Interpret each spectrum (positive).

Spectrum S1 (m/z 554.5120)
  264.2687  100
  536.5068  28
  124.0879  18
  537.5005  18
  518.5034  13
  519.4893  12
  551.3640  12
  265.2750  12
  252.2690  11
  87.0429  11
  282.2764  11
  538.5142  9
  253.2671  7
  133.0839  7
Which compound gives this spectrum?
Probably Cer 34:1;O3, C34H67NO4, as [M+H]+. tR 9.5 min.
Fragment ions: 264.2687 = C18H34N+; 252.2690 = C17H34N+; 87.0429 = C4H7O2+

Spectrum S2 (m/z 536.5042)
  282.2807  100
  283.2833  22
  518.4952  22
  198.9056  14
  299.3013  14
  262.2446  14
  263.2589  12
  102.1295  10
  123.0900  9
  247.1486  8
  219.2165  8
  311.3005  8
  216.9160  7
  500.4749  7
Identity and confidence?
Best ion formula, uncertain: C34H66NO3+. tR 9.5 min.

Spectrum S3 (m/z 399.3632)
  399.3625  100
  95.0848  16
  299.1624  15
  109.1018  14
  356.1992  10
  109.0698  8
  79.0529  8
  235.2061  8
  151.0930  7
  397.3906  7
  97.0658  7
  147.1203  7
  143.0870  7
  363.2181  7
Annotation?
Composition C28H47O+; not identified further. A better scan would help confirm this. tR 9.6 min.

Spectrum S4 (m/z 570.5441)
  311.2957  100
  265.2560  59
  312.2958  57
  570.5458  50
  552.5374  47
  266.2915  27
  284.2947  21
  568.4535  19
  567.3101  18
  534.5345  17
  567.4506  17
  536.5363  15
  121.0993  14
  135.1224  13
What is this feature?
Best ion formula, uncertain: C35H72NO4+. tR 9.6 min.

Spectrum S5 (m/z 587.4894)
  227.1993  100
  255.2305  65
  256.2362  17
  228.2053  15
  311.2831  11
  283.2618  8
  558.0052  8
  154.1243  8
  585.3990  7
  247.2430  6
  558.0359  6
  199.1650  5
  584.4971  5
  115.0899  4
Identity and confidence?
Best ion formula, uncertain: C34H67O7+. A better scan would help confirm this. tR 9.6 min.
Fragment ions: 283.2618 = C18H35O2+; 255.2305 = C16H31O2+; 247.2430 = C18H31+; 227.1993 = C14H27O2+

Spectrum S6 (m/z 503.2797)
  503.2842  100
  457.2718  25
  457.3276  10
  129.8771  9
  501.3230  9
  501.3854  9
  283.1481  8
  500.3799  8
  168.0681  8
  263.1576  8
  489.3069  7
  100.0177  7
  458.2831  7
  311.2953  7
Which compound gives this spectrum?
Precursor loses CH2O2 to 457.2718. No confident formula. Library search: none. tR 9.7 min.

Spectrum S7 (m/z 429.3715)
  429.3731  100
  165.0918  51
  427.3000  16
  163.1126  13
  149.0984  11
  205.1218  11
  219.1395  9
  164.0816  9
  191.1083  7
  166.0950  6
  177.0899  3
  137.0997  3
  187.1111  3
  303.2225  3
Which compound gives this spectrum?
Composition C29H49O2+; not identified further. A better scan would help confirm this. tR 9.7 min.

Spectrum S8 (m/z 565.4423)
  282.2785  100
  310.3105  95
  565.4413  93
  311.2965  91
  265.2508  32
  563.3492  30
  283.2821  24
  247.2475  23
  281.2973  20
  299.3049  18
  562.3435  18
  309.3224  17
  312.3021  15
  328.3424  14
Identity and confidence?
No confident formula. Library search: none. tR 9.7 min.

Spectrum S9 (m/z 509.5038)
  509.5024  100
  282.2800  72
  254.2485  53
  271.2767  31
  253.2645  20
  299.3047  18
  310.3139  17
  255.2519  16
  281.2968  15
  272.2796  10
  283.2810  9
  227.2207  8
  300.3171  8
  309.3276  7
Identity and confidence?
Best ion formula, uncertain: C32H65N2O2+. tR 9.7 min.
Fragment ions: 509.5024 = C32H65N2O2+ precursor; 309.3276 = C20H41N2+; 299.3047 = C18H39N2O+; 282.2800 = C18H36NO+; 254.2485 = C16H32NO+; 253.2645 = C16H33N2+
Ranked candidates for C32H64N2O2 [M+H]+: N-[2-(tetradecanoylamino)ethyl]hexadecanamide, CCCCCCCCCCCCCCCC(=O)NCCNC(=O)CCCCCCCCCCCCC: 0.14; N-[4-(tetradecanoylamino)butyl]tetradecanamide, CCCCCCCCCCCCCC(=O)NCCCCNC(=O)CCCCCCCCCCCCC: 0.03; not listed: 0.83

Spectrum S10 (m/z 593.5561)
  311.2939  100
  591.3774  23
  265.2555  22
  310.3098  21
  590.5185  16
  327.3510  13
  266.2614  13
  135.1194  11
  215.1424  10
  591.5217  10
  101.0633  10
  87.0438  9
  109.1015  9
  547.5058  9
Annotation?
Fragments with one fitting formula: 109.1015 C8H13+, 87.0438 C4H7O2+. No confident formula. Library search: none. tR 9.7 min.

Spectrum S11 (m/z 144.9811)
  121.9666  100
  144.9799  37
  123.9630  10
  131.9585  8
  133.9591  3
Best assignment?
Likely inorganic or metal-containing ion. tR 9.7 min.

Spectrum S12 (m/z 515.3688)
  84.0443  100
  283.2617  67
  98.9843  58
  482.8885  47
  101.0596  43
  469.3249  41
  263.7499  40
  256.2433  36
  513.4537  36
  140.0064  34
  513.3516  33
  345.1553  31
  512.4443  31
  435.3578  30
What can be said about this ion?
Precursor loses C2H6O to 469.3249. Fragments with one fitting formula: 84.0443 C4H6NO+. Possible markers: 84.0443 (glutamate or glutamine fragment). No confident formula. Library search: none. tR 9.8 min.

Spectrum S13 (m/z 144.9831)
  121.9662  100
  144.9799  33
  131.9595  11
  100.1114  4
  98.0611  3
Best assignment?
Likely inorganic or metal-containing ion. tR 9.8 min.

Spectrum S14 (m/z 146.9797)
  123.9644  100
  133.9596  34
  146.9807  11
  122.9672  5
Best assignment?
Likely inorganic or metal-containing ion. tR 9.9 min.

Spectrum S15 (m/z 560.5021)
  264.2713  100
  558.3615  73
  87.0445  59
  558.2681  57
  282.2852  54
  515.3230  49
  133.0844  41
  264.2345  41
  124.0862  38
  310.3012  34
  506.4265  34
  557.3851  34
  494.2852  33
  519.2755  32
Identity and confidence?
Composition C36H66NO3+; not identified further. A better scan would help confirm this. tR 9.9 min.

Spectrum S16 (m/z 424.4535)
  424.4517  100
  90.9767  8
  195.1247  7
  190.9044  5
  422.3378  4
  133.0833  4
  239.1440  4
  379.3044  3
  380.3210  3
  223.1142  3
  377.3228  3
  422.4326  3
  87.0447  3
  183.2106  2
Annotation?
Best ion formula, uncertain: C28H58NO+. A better scan would help confirm this. tR 10.0 min.

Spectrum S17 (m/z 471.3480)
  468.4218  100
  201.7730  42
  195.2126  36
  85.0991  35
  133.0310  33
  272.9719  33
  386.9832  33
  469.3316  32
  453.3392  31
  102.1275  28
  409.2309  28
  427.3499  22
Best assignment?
Best ion formula, uncertain: C30H47O4+. A better scan would help confirm this. tR 10.0 min.

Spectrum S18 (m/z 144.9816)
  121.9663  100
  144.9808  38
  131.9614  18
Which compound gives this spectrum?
Likely inorganic or metal-containing ion. tR 10.2 min.

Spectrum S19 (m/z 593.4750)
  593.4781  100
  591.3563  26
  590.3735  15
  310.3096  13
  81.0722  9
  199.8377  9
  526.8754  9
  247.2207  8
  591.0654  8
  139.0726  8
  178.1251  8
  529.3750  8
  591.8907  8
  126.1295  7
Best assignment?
Best ion formula, uncertain: C36H65O6+. A better scan would help confirm this. tR 10.2 min.

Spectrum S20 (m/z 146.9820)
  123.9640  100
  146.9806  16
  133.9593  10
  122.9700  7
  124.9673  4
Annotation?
Likely inorganic or metal-containing ion. tR 10.2 min.

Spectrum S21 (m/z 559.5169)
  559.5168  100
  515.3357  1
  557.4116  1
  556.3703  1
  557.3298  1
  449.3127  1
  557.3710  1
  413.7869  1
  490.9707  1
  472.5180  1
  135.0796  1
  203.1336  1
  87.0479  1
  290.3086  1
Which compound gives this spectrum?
Best ion formula, uncertain: C34H68N2NaO2+. Another ion of the same compound would help confirm this. tR 10.4 min.

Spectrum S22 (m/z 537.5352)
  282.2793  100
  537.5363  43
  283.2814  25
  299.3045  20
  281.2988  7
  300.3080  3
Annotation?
Tentatively N-[2-(hexadecanoylamino)ethyl]hexadecanamide, CCCCCCCCCCCCCCCC(=O)NCCNC(=O)CCCCCCCCCCCCCCC or a related isomer (C34H68N2O2, [M+H]+). A better scan would help confirm this. tR 10.4 min.
Fragment ions: 537.5363 = C34H69N2O2+ precursor; 299.3045 = C18H39N2O+; 282.2793 = C18H36NO+
Ranked candidates for C34H68N2O2 [M+H]+: N-[2-(hexadecanoylamino)ethyl]hexadecanamide, CCCCCCCCCCCCCCCC(=O)NCCNC(=O)CCCCCCCCCCCCCCC: 0.63; not listed: 0.37

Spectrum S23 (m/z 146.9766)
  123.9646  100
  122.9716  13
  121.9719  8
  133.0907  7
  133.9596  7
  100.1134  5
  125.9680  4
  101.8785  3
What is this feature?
Likely inorganic or metal-containing ion. tR 10.4 min.

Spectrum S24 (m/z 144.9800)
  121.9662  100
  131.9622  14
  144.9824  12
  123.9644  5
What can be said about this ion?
Likely inorganic or metal-containing ion. tR 10.4 min.

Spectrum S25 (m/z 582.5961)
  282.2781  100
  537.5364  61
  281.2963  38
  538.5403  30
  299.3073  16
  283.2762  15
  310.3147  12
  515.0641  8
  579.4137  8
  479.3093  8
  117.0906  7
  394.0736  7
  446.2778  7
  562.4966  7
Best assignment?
Tentatively N-[2-(hexadecanoylamino)ethyl]octadecanamide, CCCCCCCCCCCCCCCCCC(=O)NCCNC(=O)CCCCCCCCCCCCCCC or a related isomer (C36H72N2O2, [M+NH4]+). A better scan would help confirm this. tR 10.5 min.
Fragment ions: 537.5364 = C34H69N2O2+ (loss of C2H7N); 282.2781 = C18H36NO+; 281.2963 = C18H37N2+; 117.0906 = C6H13O2+
Ranked candidates for C36H72N2O2 [M+NH4]+: N-[2-(hexadecanoylamino)ethyl]octadecanamide, CCCCCCCCCCCCCCCCCC(=O)NCCNC(=O)CCCCCCCCCCCCCCC: 0.52; not listed: 0.48

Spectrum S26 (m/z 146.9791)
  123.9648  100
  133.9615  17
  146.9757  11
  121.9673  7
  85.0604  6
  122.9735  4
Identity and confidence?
Likely inorganic or metal-containing ion. tR 10.5 min.

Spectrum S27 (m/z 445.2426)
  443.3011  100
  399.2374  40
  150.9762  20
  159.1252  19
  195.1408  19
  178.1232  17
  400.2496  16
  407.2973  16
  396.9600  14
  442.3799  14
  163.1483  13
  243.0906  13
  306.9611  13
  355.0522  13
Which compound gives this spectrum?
Precursor loses CH2O2 to 399.2374. Fragments with one fitting formula: 163.1483 C12H19+. No confident formula. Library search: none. tR 10.5 min.

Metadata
Species: Homo sapiens
MS platform: maXis impact HD
Preparation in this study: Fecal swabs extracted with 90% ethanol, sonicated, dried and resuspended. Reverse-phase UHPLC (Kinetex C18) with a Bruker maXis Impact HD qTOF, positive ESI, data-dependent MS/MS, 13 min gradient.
Sample metadata: material: stool (fecal swab); method: reverse-phase C18 LC-MS, maXis Impact HD qTOF; extract: 90% ethanol-water
Title: American Gut Phase 1 - Metabolomics
Repository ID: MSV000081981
